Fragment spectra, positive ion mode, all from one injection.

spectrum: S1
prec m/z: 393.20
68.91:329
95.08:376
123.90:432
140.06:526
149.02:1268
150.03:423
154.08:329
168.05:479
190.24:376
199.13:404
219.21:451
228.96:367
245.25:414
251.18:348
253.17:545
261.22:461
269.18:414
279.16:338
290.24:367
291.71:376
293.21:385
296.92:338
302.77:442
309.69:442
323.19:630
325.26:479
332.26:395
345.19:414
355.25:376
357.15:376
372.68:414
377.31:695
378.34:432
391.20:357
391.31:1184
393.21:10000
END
Ion formula probably C25H29O4+. A better scan would help confirm this. Observed at 1044 s.

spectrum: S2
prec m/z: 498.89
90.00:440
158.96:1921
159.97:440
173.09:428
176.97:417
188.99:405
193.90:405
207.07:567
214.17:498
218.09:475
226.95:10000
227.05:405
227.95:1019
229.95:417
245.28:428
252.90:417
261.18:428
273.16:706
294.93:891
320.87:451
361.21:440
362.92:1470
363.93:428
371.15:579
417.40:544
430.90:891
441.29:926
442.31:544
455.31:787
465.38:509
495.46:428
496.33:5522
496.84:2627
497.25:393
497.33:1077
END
Likely inorganic or metal-containing ion. A better scan would help confirm this. Observed at 1199 s.

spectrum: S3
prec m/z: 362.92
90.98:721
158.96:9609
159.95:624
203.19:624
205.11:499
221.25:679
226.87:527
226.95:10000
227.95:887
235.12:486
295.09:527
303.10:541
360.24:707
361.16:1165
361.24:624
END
Likely inorganic or metal-containing ion. Observed at 1193 s.

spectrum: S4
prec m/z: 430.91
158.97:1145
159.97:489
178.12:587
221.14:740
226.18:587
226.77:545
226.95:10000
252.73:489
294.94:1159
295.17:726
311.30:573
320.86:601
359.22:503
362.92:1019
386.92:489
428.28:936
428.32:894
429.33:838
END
Likely inorganic or metal-containing ion. Observed at 1167 s.

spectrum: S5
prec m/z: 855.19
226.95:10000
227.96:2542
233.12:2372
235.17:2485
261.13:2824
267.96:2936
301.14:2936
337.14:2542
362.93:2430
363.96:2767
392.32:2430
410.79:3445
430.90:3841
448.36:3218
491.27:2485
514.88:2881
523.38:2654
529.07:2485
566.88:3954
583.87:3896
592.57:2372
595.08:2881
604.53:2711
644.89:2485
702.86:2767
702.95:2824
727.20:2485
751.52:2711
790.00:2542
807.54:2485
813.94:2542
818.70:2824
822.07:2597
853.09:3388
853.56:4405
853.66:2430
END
Ion formula probably C25H46N8O17P3S+. Observed at 1132 s.

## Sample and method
Sample origin: Peltigera hymenina (lichen)
MS platform: maXis
Material: lichen surface scrape
Method: UHPLC C18, Maxis Q-TOF, positive ESI
Extract: 50:50 acetonitrile/water
Title: Peltigera sp Lichen Average Surface Scrape
